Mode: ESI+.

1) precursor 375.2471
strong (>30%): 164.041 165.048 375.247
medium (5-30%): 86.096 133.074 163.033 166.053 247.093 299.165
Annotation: Ranked ion formulas (unconfirmed): C22H35N2OS+ 0.33. Fragments with one fitting formula: 86.096 C5H12N+. RT 7.8 min.

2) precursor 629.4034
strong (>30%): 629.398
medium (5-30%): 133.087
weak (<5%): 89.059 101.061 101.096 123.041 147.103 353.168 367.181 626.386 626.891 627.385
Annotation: Best ion formula, uncertain: C35H58NaO8+. This scan alone may not settle the call. RT 6.5 min.

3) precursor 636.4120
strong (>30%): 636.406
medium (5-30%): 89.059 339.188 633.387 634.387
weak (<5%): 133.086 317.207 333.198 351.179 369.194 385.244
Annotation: Fragments with one fitting formula: 133.086 C6H13O3+, 89.059 C4H9O2+. RT 6.7 min.

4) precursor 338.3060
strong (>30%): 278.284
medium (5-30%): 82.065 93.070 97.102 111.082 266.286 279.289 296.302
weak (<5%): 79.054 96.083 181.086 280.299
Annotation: Ranked ion formulas (unconfirmed): C21H40NO2+ 0.66. If right, neutral C21H39NO2, [M+H]+. Under C21H40NO2+: assigned ions: 280.299 C19H38N+, 278.284 C19H36N+, 93.070 C7H9+, 82.065 C5H8N+, 79.054 C6H7+. Neutral losses: C2H4O2 to 278.284. RT 7.3 min.

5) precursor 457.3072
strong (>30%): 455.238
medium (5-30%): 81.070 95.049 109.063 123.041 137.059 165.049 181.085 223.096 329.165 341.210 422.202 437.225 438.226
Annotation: Fragments with one fitting formula: 95.049 C6H7O+, 81.070 C6H9+. RT 6.5 min.

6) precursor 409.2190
strong (>30%): 123.040 179.068 [C8H12NaO3+] 223.095 [C10H16NaO4+] 237.110 [C11H18NaO4+] 351.179 407.204 409.220 [precursor]
medium (5-30%): 179.105 [C9H16NaO2+] 181.085 [C10H13O3+] 195.097 209.079 [C9H14NaO4+] 221.115 [C11H18NaO3+] 295.149 349.163 [C17H26NaO6+ loss of C3H8O]
Annotation: Best ion formula, uncertain: C20H34NaO7+. The call may need more than this one scan. RT 10.3 min.

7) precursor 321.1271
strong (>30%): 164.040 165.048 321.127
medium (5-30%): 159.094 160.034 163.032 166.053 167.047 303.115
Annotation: Ranked ion formulas (unconfirmed): C16H21N2O3S+ 0.83. If right, neutral C16H20N2O3S, [M+H]+. Under C16H21N2O3S+: assigned ions: 303.115 C16H19N2O2S+, 165.048 C8H9N2S+, 163.032 C8H7N2S+. RT 3.8 min.

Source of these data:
Sample origin: Ceratotherium simum simum
Instrument: maXis
Preparation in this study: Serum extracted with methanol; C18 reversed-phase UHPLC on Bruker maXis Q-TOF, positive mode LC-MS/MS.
Run details: material: serum; extract: methanol; treatment: digested
Data set: SD Zoo - Rhino serum - 2020
